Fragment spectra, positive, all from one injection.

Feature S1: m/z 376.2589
strong (>30%): 376.259 [precursor]
medium (5-30%): 109.101 [C8H13+] 182.081 [C9H12NO3+ loss of C12H22N2]
weak (<5%): 70.065 [C4H8N+] 75.929 84.081 [C5H10N+] 86.096 [C5H12N+] 86.865 88.982 91.888 102.139 104.053 152.188 181.050 275.267 297.708 309.861 359.423
Assignment: Tentative composition C21H34N3O3+. A better scan would help confirm this. Confidence 0.76. It comes off at 115 s.

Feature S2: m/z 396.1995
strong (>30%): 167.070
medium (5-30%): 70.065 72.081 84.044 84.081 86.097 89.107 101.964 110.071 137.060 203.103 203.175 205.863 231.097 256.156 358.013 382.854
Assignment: Low-mass fragments fit 167.070 C9H11O3+, 137.060 C8H9O2+, 110.071 C5H8N3+, 89.107 C4H13N2+, 86.097 C5H12N+, 84.081 C5H10N+, 84.044 C4H6NO+, 72.081 C4H10N+, 70.065 C4H8N+. No confident formula. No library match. It comes off at 116 s.

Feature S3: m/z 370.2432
strong (>30%): 370.243 [precursor]
medium (5-30%): 70.065 74.097 88.076 89.060 [C4H9O2+]
weak (<5%): 72.081 84.962 86.096 108.952 114.091 129.102 132.102 133.086 [C6H13O3+] 135.171 155.155 176.128 [C8H18NO3+ loss of C8H18O5] 264.181 [C12H26NO5+ loss of C4H10O3] 308.206
Assignment: Tentative composition C16H36NO8+. The call may need more than this one scan. Confidence 0.69. It comes off at 117 s.

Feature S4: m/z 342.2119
strong (>30%): 89.060 [C4H9O2+] 103.039 [C4H7O3+] 129.091 [C7H13O2+] 133.086 [C6H13O3+] 297.154 [C12H25O8+ loss of C2H7N]
medium (5-30%): 83.086 [C6H11+] 87.044 [C4H7O2+] 103.075 [C5H11O2+] 111.081 [C7H11O+] 131.070 [C6H11O3+] 147.065 [C6H11O4+ loss of C8H21NO4] 175.097 [C8H15O4+ loss of C6H17NO4] 177.112 [C8H17O4+ loss of C6H15NO4] 191.091 251.149 [C11H23O6+ loss of C3H9NO2] 269.160 [C11H25O7+ loss of C3H7NO] 279.144 [C12H23O7+ loss of C2H9NO] 298.158
Assignment: Tentatively CCOC(=O)COCCOCCOCCOCCOCCO or a related isomer (C14H28O8, [M+NH4]+). Confidence 0.51. It comes off at 118 s.
Structure candidates for C14H28O8 [M+NH4]+, most likely first: CCOC(=O)COCCOCCOCCOCCOCCO, p=0.42; something else, p=0.58

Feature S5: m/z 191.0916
strong (>30%): 87.044 [C4H7O2+ loss of C4H8O3]
medium (5-30%): 69.034 [C4H5O+ loss of C4H10O4] 105.055 [C4H9O3+ loss of C4H6O2]
weak (<5%): 88.047 91.888 105.963 128.020 139.982 162.055 167.977
Assignment: Likely formula C8H14O5 ([M+H]+, ion C8H15O5+). A better scan would help confirm this. Confidence 0.88. It comes off at 120 s.
Structure candidates for C8H14O5 [M+H]+, most likely first: 5-ethoxy-3-hydroxy-3-methyl-5-oxopentanoic acid, CCOC(=O)CC(C)(O)CC(=O)O, p=0.43; ethyl 4,4,5-trihydroxy-2-methylidenepentanoate, C=C(CC(O)(O)CO)C(=O)OCC, p=0.03; something else, p=0.54

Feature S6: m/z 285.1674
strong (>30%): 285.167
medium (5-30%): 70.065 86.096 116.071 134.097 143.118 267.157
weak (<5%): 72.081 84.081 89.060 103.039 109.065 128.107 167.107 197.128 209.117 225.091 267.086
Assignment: Precursor loses H2O to 267.157. Low-mass fragments fit 143.118 C7H15N2O+, 134.097 C9H12N+, 128.107 C7H14NO+, 103.039 C4H7O3+, 89.060 C4H9O2+, 86.096 C5H12N+, 84.081 C5H10N+, 72.081 C4H10N+, 70.065 C4H8N+. Possible markers: 89.060 (polyethylene glycol unit), 86.096 (leucine or isoleucine immonium), 84.081 (lysine or pipecolate immonium). Tentative formulas, best first: C11H21N6O3+, score 0.43. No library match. It comes off at 122 s.

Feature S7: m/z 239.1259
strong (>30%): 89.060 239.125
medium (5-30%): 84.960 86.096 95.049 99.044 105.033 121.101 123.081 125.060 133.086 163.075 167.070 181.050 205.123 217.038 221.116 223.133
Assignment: Precursor loses H2O to 221.116. Low-mass fragments fit 167.070 C9H11O3+, 133.086 C6H13O3+, 123.081 C8H11O+, 99.044 C5H7O2+, 95.049 C6H7O+, 89.060 C4H9O2+, 86.096 C5H12N+. Possible markers: 133.086 (polyethylene glycol unit), 89.060 (polyethylene glycol unit), 86.096 (leucine or isoleucine immonium). No confident formula. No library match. It comes off at 122 s.

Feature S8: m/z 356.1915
strong (>30%): 103.039 [C4H7O3+] 265.128 [C11H21O7+ loss of C3H9NO2]
medium (5-30%): 59.050 [C3H7O+] 86.096 87.044 [C4H7O2+] 103.075 [C5H11O2+] 147.065 [C6H11O4+] 163.096 [C7H15O4+ loss of C7H15NO5] 191.092 [C8H15O5+ loss of C6H15NO4] 235.118 [C10H19O6+ loss of C4H11NO3] 311.133 [C12H23O9+ loss of C2H7N] 312.137 356.192 [precursor]
weak (<5%): 70.065 84.081 89.060 [C4H9O2+] 116.071 129.055
Assignment: Tentatively CCOC(=O)COCCOCCOCCOCCOCC(=O)O (C14H26O9, [M+NH4]+). Likely class: Carboxylic acids and derivatives. Confidence 0.68. It comes off at 123 s.
Structure candidates for C14H26O9 [M+NH4]+, most likely first: CCOC(=O)COCCOCCOCCOCCOCC(=O)O, p=0.68; something else, p=0.32

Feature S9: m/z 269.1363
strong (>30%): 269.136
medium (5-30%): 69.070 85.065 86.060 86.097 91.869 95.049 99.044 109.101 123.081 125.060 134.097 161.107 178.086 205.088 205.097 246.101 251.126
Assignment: Precursor loses H2O to 251.126. Low-mass fragments fit 161.107 C10H13N2+, 134.097 C9H12N+, 109.101 C8H13+, 99.044 C5H7O2+, 86.097 C5H12N+, 86.060 C4H8NO+, 85.065 C5H9O+, 69.070 C5H9+. Possible markers: 86.097 (leucine or isoleucine immonium). No confident formula. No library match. It comes off at 126 s.

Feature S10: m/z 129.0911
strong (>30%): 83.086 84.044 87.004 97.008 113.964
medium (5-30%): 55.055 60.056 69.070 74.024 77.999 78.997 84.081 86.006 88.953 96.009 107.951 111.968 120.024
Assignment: Precursor loses CH2O2 to 83.086, C2H4O2 to 69.070. Low-mass fragments fit 84.081 C5H10N+, 84.044 C4H6NO+, 83.086 C6H11+, 69.070 C5H9+, 55.055 C4H7+. Possible markers: 84.081 (lysine or pipecolate immonium), 84.044 (glutamate or glutamine fragment). No confident formula. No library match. It comes off at 128 s.

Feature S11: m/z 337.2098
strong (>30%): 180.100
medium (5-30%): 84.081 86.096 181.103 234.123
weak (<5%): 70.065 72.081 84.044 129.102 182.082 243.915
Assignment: Low-mass fragments fit 86.096 C5H12N+, 84.081 C5H10N+. No confident formula. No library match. It comes off at 129 s.

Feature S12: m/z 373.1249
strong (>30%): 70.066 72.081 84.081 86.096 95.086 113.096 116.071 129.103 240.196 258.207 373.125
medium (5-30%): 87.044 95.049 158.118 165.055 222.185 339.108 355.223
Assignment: Low-mass fragments fit 158.118 C8H16NO2+, 129.103 C6H13N2O+, 116.071 C5H10NO2+, 113.096 C7H13O+, 95.086 C7H11+, 95.049 C6H7O+, 87.044 C4H7O2+, 86.096 C5H12N+, 84.081 C5H10N+, 72.081 C4H10N+, 70.066 C4H8N+. Possible markers: 86.096 (leucine or isoleucine immonium), 84.081 (lysine or pipecolate immonium), 70.066 (proline immonium). Tentative formulas, best first: C16H25N2O4S2+, score 0.09. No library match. It comes off at 130 s.

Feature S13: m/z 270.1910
strong (>30%): 59.050 [C3H7O+] 89.060 [C4H9O2+ loss of C7H19NO4] 103.075 [C5H11O2+ loss of C6H17NO4] 133.086 [C6H13O3+ loss of C5H15NO3] 253.165 [C11H25O6+ loss of NH3]
medium (5-30%): 58.066 70.065 86.096 95.085 [C7H11+ loss of C4H17NO6] 99.092 104.079 107.086 [C8H11+ loss of C3H17NO6] 129.102 147.102 [C7H15O3+ loss of C4H13NO3] 150.037 177.112 [C8H17O4+ loss of C3H11NO2] 236.122 254.168
Assignment: Likely 2,5,8,11,14-Pentaoxahexadecan-16-ol, COCCOCCOCCOCCOCCO (C11H24O6, [M+NH4]+). Confidence 0.87. It comes off at 131 s.
Structure candidates for C11H24O6 [M+NH4]+, most likely first: 2,5,8,11,14-Pentaoxahexadecan-16-ol, COCCOCCOCCOCCOCCO, p=0.87; something else, p=0.13

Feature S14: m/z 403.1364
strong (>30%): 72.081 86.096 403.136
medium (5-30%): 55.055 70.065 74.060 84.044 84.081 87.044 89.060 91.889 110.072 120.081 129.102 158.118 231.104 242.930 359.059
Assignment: Low-mass fragments fit 158.118 C8H16NO2+, 129.102 C6H13N2O+, 120.081 C8H10N+, 110.072 C5H8N3+, 89.060 C4H9O2+, 87.044 C4H7O2+, 86.096 C5H12N+, 84.081 C5H10N+, 84.044 C4H6NO+, 74.060 C3H8NO+, 72.081 C4H10N+, 70.065 C4H8N+. Possible markers: 86.096 (leucine or isoleucine immonium), 70.065 (proline immonium). No confident formula. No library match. It comes off at 132 s.

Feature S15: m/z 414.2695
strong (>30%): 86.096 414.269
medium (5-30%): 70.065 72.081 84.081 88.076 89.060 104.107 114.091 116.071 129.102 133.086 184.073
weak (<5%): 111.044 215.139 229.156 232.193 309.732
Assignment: Tentative formulas, best first: C18H40NO9+, score 0.60. Assuming C18H40NO9+: assigned ions: 133.086 C6H13O3+, 111.044 C6H7O2+, 89.060 C4H9O2+. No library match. It comes off at 133 s.

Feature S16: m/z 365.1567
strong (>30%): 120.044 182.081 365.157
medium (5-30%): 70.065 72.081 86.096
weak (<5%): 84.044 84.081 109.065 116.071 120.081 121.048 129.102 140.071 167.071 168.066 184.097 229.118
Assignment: Tentative formulas, best first: C15H21N6O5+, score 0.61. If right, neutral C15H20N6O5, [M+H]+. Assuming C15H21N6O5+: fragment formulas: 229.118 C10H17N2O4+, 184.097 C9H14NO3+, 182.081 C9H12NO3+, 168.066 C8H10NO3+, 167.071 C9H11O3+, 129.102 C6H13N2O+, 120.081 C8H10N+, 120.044 C7H6NO+, 86.096 C5H12N+, 84.081 C5H10N+, 72.081 C4H10N+, 70.065 C4H8N+. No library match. It comes off at 134 s.

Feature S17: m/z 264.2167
strong (>30%): 183.138 [C11H19O2+ loss of C2H11NO2] 201.149 [C11H21O3+ loss of C2H9NO]
medium (5-30%): 71.049 [C4H7O+ loss of C9H23NO3] 73.065 [C4H9O+ loss of C9H21NO3] 86.096 93.070 [C7H9+ loss of C6H21NO4] 95.085 [C7H11+ loss of C6H19NO4] 97.065 [C6H9O+ loss of C7H21NO3] 99.080 [C6H11O+ loss of C7H19NO3] 116.071 120.081 137.132 [C10H17+ loss of C3H13NO4] 147.117 [C11H15+ loss of C2H15NO4] 153.127 [C10H17O+ loss of C3H13NO3] 165.127 [C11H17O+ loss of C2H13NO3] 184.141 202.152 219.159 [C11H23O4+ loss of C2H7N]
Assignment: Likely formula C13H26O4 ([M+NH4]+, ion C13H30NO4+). Confidence 0.75. It comes off at 135 s.

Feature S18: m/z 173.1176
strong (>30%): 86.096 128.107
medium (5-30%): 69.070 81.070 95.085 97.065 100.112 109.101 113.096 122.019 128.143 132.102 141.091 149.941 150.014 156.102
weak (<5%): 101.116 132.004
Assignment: Precursor loses CH4O to 141.091. Low-mass fragments fit 141.091 C8H13O2+, 132.102 C6H14NO2+, 128.107 C7H14NO+, 113.096 C7H13O+, 109.101 C8H13+, 100.112 C6H14N+, 97.065 C6H9O+, 95.085 C7H11+, 81.070 C6H9+, 69.070 C5H9+. No confident formula. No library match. It comes off at 136 s.

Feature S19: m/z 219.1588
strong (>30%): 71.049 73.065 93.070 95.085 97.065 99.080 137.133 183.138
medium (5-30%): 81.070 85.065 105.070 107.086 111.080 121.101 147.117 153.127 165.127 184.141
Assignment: Precursor loses 2 H2O to 183.138, 3 H2O to 165.127. Low-mass fragments fit 153.127 C10H17O+, 99.080 C6H11O+, 85.065 C5H9O+, 73.065 C4H9O+, 71.049 C4H7O+. No confident formula. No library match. It comes off at 137 s.

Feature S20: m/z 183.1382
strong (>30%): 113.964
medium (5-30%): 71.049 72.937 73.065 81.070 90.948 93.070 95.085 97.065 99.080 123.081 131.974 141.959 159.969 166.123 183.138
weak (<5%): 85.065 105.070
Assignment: Ion formula C11H19O2+; adduct and structure open. Another ion of the same compound would help confirm this. Some main peaks are unassigned, so the spectrum may be mixed. It comes off at 138 s.

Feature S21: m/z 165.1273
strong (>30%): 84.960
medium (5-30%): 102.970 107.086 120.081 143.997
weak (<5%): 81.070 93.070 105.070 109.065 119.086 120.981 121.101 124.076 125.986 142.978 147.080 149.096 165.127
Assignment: Low-mass fragments fit 120.081 C8H10N+, 107.086 C8H11+. Possible markers: 120.081 (phenylalanine immonium). No confident formula. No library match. It comes off at 139 s.

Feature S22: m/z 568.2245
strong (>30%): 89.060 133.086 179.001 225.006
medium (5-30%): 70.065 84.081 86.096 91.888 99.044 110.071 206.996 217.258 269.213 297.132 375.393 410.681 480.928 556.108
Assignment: Low-mass fragments fit 133.086 C6H13O3+, 110.071 C5H8N3+, 99.044 C5H7O2+, 89.060 C4H9O2+, 86.096 C5H12N+, 84.081 C5H10N+, 70.065 C4H8N+. Possible markers: 133.086 (polyethylene glycol unit), 89.060 (polyethylene glycol unit), 86.096 (leucine or isoleucine immonium). No confident formula. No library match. It comes off at 139 s.

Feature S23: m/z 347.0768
strong (>30%): 109.101 [C8H13+] 127.112 [C8H15O+] 249.109 [C12H18NaO4+ loss of H2O4S]
medium (5-30%): 67.054 [C5H7+] 69.070 [C5H9+] 83.086 [C6H11+] 110.105 128.115 167.104 [C8H16NaO2+ loss of C4H4O6S] 221.115 [C11H18NaO3+ loss of CH2O5S] 250.113 267.159 329.066 [C12H18NaO7S+ loss of H2O]
weak (<5%): 71.049 [C4H7O+] 139.000 220.973 249.148 265.104
Assignment: Likely formula C12H20O8S ([M+Na]+, ion C12H20NaO8S+). Confidence 0.86. It comes off at 142 s.

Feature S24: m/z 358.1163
strong (>30%): 97.101 [C7H13+] 125.096 [C8H13O+] 143.107 [C8H15O2+]
medium (5-30%): 55.055 [C4H7+] 83.086 [C6H11+] 98.104 107.086 [C8H11+] 126.099 144.110 305.069 [C16H14KN2O2+ loss of 2 H2O + NH3] 323.079 [C16H16KN2O3+ loss of H2O + NH3]
weak (<5%): 67.054 [C5H7+] 69.034 [C4H5O+] 69.070 79.054 81.070 [C6H9+] 324.082
Assignment: Tentative composition C16H21KN3O4+. Another ion of the same compound would help confirm this. Confidence 0.70. It comes off at 144 s.

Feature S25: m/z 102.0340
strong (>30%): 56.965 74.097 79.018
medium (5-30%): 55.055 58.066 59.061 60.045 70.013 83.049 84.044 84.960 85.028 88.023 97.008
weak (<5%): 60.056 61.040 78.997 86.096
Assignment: No confident formula. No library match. It comes off at 145 s.

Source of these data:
Species: Homo sapiens
Instrument: Q Exactive
Clinical group: schizophrenia
Method: positive mode, Q Exactive
Material: stool
Dataset: Schizophrenia and aging study
Accession: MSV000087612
